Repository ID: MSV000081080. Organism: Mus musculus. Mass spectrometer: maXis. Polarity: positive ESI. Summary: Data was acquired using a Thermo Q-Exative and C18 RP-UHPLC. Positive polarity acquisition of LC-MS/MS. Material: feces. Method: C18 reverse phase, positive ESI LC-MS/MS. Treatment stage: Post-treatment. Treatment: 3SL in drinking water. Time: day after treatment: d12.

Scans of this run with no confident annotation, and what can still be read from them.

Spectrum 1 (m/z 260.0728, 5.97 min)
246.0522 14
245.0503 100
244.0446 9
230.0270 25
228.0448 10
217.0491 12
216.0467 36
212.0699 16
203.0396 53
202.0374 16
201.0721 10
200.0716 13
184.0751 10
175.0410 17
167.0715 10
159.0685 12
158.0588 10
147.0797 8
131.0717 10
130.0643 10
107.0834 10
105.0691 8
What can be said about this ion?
Likely formula C14H13NO2S ([M+H]+, ion C14H14NO2S+).
Peak formulas, by exact mass: 230.0270 = C12H8NO2S+ (loss of C2H6); 216.0467 = C12H10NOS+ (loss of C2H4O); 212.0699 = C13H10NO2+ (loss of CH4S); 201.0721 = C13H13S+ (loss of CHNO2); 200.0716 = C12H10NO2+ (loss of C2H4S); 184.0751 = C12H10NO+ (loss of C2H4OS); 158.0588 = C10H8NO+ (loss of C4H6OS); 147.0797 = C10H11O+ (loss of C4H3NOS); 130.0643 = C9H8N+ (loss of C5H6O2S); 105.0691 = C8H9+ (loss of C6H5NO2S)

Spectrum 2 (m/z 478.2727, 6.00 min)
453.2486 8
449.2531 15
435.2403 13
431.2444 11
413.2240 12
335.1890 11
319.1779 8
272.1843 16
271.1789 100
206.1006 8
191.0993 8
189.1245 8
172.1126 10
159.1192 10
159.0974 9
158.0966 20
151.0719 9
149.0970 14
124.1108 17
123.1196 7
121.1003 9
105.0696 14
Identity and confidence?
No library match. Candidate ion formulas, none certain: C25H40N3O4S+, score 0.09. Small ions: 172.1126 C12H14N+, 158.0966 C11H12N+, 149.0970 C10H13O+, 105.0696 C8H9+.

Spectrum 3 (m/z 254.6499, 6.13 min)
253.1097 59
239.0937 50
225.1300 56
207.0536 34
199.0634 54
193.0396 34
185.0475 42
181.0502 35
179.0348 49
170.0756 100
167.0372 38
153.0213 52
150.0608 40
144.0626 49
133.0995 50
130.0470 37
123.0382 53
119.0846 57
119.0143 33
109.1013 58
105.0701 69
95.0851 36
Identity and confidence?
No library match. No formula scored well.

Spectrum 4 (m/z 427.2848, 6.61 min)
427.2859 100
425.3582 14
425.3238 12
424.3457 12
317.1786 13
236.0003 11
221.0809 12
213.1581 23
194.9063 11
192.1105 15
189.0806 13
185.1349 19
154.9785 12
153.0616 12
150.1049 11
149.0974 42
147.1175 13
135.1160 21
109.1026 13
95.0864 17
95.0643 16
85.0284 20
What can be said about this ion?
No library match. No formula scored well. Small ions: 147.1175 C11H15+, 95.0864 C7H11+, 85.0284 C4H5O2+.

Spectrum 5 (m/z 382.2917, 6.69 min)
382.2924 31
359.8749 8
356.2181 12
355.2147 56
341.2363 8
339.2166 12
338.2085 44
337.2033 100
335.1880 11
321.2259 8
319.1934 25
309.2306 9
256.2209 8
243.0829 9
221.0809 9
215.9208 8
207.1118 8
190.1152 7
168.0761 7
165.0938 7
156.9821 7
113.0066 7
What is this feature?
Tentative composition C20H41NNaO4+. This ion alone may not settle the call. Some main peaks are unassigned, so the spectrum may be mixed.

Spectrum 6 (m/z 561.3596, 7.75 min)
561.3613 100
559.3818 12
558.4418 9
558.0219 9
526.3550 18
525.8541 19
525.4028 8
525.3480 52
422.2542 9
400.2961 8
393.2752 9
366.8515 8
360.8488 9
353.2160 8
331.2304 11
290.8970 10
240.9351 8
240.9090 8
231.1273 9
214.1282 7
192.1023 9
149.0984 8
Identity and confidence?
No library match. No formula scored well.

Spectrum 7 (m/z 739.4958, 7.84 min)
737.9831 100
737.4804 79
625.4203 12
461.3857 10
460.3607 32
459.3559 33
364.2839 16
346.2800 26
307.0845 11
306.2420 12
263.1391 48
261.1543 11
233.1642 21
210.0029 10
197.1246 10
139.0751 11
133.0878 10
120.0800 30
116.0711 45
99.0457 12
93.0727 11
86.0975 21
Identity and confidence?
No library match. No formula scored well. Small ions: 116.0711 C5H10NO2+, 86.0975 C5H12N+.

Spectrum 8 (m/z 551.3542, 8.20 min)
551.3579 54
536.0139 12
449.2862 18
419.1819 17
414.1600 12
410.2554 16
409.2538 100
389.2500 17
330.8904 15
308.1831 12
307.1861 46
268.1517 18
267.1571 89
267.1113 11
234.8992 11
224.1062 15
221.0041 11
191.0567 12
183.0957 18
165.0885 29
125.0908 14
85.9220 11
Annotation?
Likely formula C29H52O8 ([M+Na]+, ion C29H52NaO8+). A better scan would help confirm this.
Peak formulas, by exact mass: 551.3579 = C29H52NaO8+ precursor; 409.2538 = C21H38NaO6+ (loss of C8H14O2); 307.1861 = C16H28NaO4+; 165.0885 = C8H14NaO2+
